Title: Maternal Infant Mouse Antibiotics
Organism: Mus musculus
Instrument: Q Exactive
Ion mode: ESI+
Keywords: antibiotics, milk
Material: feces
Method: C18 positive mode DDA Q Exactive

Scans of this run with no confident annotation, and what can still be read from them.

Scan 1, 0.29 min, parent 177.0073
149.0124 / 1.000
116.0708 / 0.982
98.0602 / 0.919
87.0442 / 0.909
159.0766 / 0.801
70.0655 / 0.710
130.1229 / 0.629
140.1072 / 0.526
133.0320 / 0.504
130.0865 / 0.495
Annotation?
Neutral losses: CO to 149.0124.

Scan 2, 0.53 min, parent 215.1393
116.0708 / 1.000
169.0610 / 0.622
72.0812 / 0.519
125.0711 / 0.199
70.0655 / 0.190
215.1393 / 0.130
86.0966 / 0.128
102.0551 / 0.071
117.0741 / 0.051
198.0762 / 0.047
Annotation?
[M+H]+ of C10H18N2O3; a weak lead is Valylproline, CC(C)C(N)C(=O)N1CCCC1C(=O)O or something close to it. Likely class: Carboxylic acids and derivatives. Estimated probability 0.60.
Chance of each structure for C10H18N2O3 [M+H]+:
Valylproline, CC(C)C(N)C(=O)N1CCCC1C(=O)O: 0.60
not listed: 0.40
Fragment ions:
70.0655: C4H8N+ (C6H11NO3 lost)
72.0812: C4H10N+ (C6H9NO3 lost)
86.0966: C5H12N+ (C5H7NO3 lost)
102.0551: C4H8NO2+ (C6H11NO lost)
116.0708: C5H10NO2+ (C5H9NO lost)
125.0711: C6H9N2O+ (C4H10O2 lost)
215.1393: C10H19N2O3+ (precursor)

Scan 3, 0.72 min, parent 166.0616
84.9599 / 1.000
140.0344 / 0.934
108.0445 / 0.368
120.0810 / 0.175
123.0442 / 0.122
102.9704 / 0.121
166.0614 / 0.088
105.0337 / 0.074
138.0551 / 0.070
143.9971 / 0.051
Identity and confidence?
Small ions: 138.0551 C7H8NO2+, 123.0442 C7H7O2+, 108.0445 C6H6NO+.

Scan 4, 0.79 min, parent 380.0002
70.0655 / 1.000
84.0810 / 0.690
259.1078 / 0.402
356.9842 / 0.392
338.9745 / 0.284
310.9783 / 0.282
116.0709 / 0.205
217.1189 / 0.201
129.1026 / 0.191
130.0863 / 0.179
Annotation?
Small ions: 130.0863 C6H12NO2+, 129.1026 C6H13N2O+, 116.0709 C5H10NO2+, 84.0810 C5H10N+, 70.0655 C4H8N+. Often a marker: 84.0810 (lysine or pipecolate immonium), 70.0655 (proline immonium); isomers are possible.

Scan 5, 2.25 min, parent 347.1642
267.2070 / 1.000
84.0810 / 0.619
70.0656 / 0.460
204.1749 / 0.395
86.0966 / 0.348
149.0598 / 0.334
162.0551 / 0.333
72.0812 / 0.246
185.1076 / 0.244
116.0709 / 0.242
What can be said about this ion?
Candidate ion formulas, none certain: C15H27N2O5S+, score 0.26. Neutral losses: SO3 to 267.2070. Small ions: 116.0709 C5H10NO2+, 86.0966 C5H12N+, 84.0810 C5H10N+, 72.0812 C4H10N+, 70.0656 C4H8N+. Often a marker: 86.0966 (leucine or isoleucine immonium), 84.0810 (lysine or pipecolate immonium), 70.0656 (proline immonium); isomers are possible.

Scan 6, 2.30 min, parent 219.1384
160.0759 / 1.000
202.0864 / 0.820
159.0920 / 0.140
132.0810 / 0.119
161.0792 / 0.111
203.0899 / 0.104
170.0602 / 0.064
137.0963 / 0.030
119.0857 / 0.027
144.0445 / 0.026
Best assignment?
Tentative composition C14H19O2+. Another ion of the same compound would help confirm this. Some main peaks are unassigned, so the spectrum may be mixed.

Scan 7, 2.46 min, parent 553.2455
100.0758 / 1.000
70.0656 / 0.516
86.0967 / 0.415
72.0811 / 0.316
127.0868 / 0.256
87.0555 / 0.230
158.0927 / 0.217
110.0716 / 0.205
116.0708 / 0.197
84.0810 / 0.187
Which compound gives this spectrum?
Small ions: 158.0927 C6H12N3O2+, 127.0868 C6H11N2O+, 116.0708 C5H10NO2+, 110.0716 C5H8N3+, 100.0758 C5H10NO+, 87.0555 C3H7N2O+, 86.0967 C5H12N+, 84.0810 C5H10N+, 72.0811 C4H10N+, 70.0656 C4H8N+. Often a marker: 110.0716 (histidine immonium), 86.0967 (leucine or isoleucine immonium), 84.0810 (lysine or pipecolate immonium); isomers are possible.

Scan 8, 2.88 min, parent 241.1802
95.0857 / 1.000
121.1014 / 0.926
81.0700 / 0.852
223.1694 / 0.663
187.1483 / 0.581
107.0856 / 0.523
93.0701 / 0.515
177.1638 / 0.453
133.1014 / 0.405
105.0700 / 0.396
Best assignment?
Neutral losses: H2O to 223.1694, 3 H2O to 187.1483, CH2O2 + H2O to 177.1638. Small ions: 107.0856 C8H11+, 95.0857 C7H11+, 93.0701 C7H9+, 81.0700 C6H9+.

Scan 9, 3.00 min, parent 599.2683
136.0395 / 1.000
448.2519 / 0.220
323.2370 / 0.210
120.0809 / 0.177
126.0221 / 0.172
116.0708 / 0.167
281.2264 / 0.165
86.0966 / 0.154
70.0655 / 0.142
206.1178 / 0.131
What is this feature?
Small ions: 120.0809 C8H10N+, 116.0708 C5H10NO2+, 86.0966 C5H12N+, 70.0655 C4H8N+. Often a marker: 120.0809 (phenylalanine immonium), 86.0966 (leucine or isoleucine immonium); isomers are possible.

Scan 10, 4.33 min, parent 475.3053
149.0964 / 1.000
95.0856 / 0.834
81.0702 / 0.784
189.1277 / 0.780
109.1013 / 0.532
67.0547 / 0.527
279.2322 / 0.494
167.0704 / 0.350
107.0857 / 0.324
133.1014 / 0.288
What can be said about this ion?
Candidate ion formulas, none certain: C28H43O6+, score 0.82. If C28H43O6+: assigned ions: 279.2322 C18H31O2+, 189.1277 C13H17O+, 167.0704 C9H11O3+, 149.0964 C10H13O+, 133.1014 C10H13+, 109.1013 C8H13+, 107.0857 C8H11+, 95.0856 C7H11+, 81.0702 C6H9+, 67.0547 C5H7+.

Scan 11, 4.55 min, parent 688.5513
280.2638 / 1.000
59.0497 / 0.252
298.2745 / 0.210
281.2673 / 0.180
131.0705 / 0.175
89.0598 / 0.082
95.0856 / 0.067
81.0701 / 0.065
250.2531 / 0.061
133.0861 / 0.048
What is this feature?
Candidate ion formulas, none certain: C42H74NO6+, score 0.88. Top candidate: [M+NH4]+ of C42H70O6. If C42H74NO6+: peaks explained: 298.2745 C18H36NO2+, 280.2638 C18H34NO+, 250.2531 C17H32N+, 131.0705 C6H11O3+, 95.0856 C7H11+, 81.0701 C6H9+, 59.0497 C3H7O+.

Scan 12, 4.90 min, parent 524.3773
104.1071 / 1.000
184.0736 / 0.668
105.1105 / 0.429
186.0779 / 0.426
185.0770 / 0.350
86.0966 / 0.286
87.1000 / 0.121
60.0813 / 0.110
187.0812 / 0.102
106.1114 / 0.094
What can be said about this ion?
Small ions: 104.1071 C5H14NO+, 86.0966 C5H12N+, 60.0813 C3H10N+. Often a marker: 104.1071 (choline); isomers are possible.

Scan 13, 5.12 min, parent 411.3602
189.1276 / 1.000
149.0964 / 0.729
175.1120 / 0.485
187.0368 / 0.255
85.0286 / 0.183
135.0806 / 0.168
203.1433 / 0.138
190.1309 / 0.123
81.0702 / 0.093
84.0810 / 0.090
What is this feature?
Small ions: 149.0964 C10H13O+, 135.0806 C9H11O+, 85.0286 C4H5O2+, 84.0810 C5H10N+, 81.0702 C6H9+.

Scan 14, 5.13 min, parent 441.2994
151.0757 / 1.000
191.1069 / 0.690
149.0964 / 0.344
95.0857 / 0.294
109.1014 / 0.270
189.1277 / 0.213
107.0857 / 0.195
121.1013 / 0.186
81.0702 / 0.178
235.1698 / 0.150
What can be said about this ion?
Tentative composition C28H41O4+. Another ion of the same compound would help confirm this. Estimated probability 0.62.
Fragment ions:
81.0702: C6H9+
95.0857: C7H11+
107.0857: C8H11+
109.1014: C8H13+
149.0964: C10H13O+
151.0757: C9H11O2+
189.1277: C13H17O+
191.1069: C12H15O2+
235.1698: C15H23O2+

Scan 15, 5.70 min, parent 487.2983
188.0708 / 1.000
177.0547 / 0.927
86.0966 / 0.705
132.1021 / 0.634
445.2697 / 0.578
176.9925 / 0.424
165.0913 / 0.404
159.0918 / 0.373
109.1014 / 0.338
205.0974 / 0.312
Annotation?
Candidate ion formulas, none certain: C28H43N2O3S+, score 0.09. Small ions: 165.0913 C10H13O2+, 159.0918 C10H11N2+, 132.1021 C6H14NO2+, 109.1014 C8H13+, 86.0966 C5H12N+. Often a marker: 159.0918 (tryptophan immonium), 86.0966 (leucine or isoleucine immonium); isomers are possible.

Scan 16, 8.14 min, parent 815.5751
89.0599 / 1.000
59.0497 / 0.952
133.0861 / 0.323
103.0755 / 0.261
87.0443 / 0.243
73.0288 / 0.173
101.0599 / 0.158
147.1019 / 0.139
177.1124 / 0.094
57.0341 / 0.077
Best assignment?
Small ions: 147.1019 C7H15O3+, 133.0861 C6H13O3+, 103.0755 C5H11O2+, 101.0599 C5H9O2+, 89.0599 C4H9O2+, 87.0443 C4H7O2+, 73.0288 C3H5O2+, 59.0497 C3H7O+, 57.0341 C3H5O+. Often a marker: 133.0861 (polyethylene glycol unit), 89.0599 (polyethylene glycol unit); isomers are possible.

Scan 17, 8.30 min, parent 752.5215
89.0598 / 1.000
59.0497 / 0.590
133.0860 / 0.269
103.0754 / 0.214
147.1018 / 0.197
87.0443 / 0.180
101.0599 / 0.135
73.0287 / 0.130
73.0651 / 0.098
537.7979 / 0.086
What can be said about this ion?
Small ions: 147.1018 C7H15O3+, 133.0860 C6H13O3+, 103.0754 C5H11O2+, 101.0599 C5H9O2+, 89.0598 C4H9O2+, 87.0443 C4H7O2+, 73.0651 C4H9O+, 73.0287 C3H5O2+, 59.0497 C3H7O+. Often a marker: 133.0860 (polyethylene glycol unit), 89.0598 (polyethylene glycol unit); isomers are possible.
